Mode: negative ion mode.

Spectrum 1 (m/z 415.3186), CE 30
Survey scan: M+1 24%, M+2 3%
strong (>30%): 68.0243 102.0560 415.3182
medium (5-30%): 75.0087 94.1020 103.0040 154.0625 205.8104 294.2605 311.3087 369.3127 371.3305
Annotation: Best ion formula, uncertain: C22H43N2O5-. This ion alone may not settle the call. Eluted at 756 s.
Peaks:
  75.0087 = C2H3O3-
  102.0560 = C4H8NO2-
  103.0040 = C3H3O4-
  369.3127 = C21H41N2O3- loss of CH2O2
  415.3182 = precursor

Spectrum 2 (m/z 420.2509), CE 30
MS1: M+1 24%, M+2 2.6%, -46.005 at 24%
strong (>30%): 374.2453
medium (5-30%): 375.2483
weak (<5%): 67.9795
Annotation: Best ion formula, uncertain: C22H34N3O5-. Eluted at 757 s.
Peaks:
  374.2453 = C21H32N3O3- loss of CH2O2

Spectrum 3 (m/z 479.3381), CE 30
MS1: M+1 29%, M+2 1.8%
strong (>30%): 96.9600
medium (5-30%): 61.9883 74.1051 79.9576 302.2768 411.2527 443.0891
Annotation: Best ion formula, uncertain: C28H47O6-. A better scan would help confirm this. Eluted at 757 s.

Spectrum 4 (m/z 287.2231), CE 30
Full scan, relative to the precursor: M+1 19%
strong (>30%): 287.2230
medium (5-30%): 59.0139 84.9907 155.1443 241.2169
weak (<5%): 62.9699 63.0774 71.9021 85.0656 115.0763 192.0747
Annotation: Composition C16H31O4-; not identified further. Eluted at 758 s.
Peaks:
  59.0139 = C2H3O2-
  85.0656 = C5H9O-
  115.0763 = C6H11O2- loss of C10H20O2
  155.1443 = C10H19O- loss of C6H12O3
  241.2169 = C15H29O2- loss of CH2O2
  287.2230 = precursor

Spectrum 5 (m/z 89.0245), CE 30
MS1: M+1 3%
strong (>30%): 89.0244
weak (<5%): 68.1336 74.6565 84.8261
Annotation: Composition C3H5O3-; not identified further. A better scan would help confirm this. Eluted at 758 s.

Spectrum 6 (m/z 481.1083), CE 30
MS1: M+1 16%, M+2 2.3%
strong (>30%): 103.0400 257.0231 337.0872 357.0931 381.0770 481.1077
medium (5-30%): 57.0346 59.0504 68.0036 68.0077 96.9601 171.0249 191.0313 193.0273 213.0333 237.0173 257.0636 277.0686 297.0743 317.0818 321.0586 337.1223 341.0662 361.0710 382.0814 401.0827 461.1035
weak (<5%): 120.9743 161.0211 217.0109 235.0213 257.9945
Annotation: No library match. Formula: undetermined. Eluted at 758 s.

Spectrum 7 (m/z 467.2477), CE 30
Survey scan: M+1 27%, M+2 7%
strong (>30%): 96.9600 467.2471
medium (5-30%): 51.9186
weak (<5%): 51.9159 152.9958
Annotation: C25H39O6S-; most likely C25H40O6S as [M-H]-. No structure assigned. Eluted at 758 s.
Peaks:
  96.9600 = HO4S-
  467.2471 = precursor
Structure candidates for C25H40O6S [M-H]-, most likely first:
  halisulfate 9, CC1CCC2C(=CCCC2(C)C)C1(C)CCC(CCCC1=CC(=O)OC1)COS(=O)(=O)O (43%)
  CC1CCC2C(=CCCC2(C)C)C1(C)CCC(CCCC1=CCOC1=O)COS(=O)(=O)O (6%)
  something else (51%)

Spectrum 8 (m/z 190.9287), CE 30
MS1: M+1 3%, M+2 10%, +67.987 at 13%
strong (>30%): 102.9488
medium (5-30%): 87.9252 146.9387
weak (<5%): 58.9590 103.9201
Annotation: Reads as inorganic or metal-containing ion. Eluted at 759 s.

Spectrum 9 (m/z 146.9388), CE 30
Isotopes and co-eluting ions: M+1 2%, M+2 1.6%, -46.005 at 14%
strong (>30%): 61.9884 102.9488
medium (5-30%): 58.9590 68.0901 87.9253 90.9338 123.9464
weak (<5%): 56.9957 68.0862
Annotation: Reads as inorganic or metal-containing ion. Eluted at 759 s.

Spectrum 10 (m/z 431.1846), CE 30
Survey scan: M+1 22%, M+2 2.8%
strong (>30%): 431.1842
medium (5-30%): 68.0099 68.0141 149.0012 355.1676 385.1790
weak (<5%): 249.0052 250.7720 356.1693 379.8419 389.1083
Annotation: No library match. Formula: undetermined. Neutral losses: CH2O2 to 385.1790. Eluted at 759 s.

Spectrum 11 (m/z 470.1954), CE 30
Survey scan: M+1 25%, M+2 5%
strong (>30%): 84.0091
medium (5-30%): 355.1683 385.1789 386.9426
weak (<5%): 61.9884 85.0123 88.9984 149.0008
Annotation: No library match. Ranked ion formulas (unconfirmed): C22H33NO8P- (73% of fragment height). If right, neutral C22H34NO8P, [M-H]-. If C22H33NO8P-: main product ions: 385.1789 C19H30O6P-, 355.1683 C18H28O5P-, 149.0008 C4H6O4P-, 84.0091 C3H2NO2-. Eluted at 760 s.

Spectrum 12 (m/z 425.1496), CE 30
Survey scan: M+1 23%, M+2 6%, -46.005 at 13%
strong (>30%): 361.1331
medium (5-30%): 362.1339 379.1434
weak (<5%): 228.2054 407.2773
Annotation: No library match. Formula: undetermined. Neutral losses: CH2O2 to 379.1434, CH2O2 + H2O to 361.1331. Eluted at 760 s.

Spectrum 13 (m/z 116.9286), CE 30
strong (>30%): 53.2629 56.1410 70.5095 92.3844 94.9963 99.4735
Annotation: Reads as inorganic or metal-containing ion. A better scan would help confirm this. Eluted at 761 s.

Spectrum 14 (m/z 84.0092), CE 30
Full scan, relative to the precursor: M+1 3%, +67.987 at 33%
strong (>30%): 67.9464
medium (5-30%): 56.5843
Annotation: Composition C3H2NO2-; not identified further. A better scan would help confirm this. Much of the strong signal is not assigned to this ion. Eluted at 761 s.

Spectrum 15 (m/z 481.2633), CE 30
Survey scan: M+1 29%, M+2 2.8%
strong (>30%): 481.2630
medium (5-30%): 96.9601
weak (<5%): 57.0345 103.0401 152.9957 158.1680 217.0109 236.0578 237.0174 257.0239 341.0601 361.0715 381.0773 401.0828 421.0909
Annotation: Best ion formula, uncertain: C26H41O6S-. A better scan would help confirm this. Eluted at 761 s.

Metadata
Instrument: Thermo Scientific Q Exactive Plus
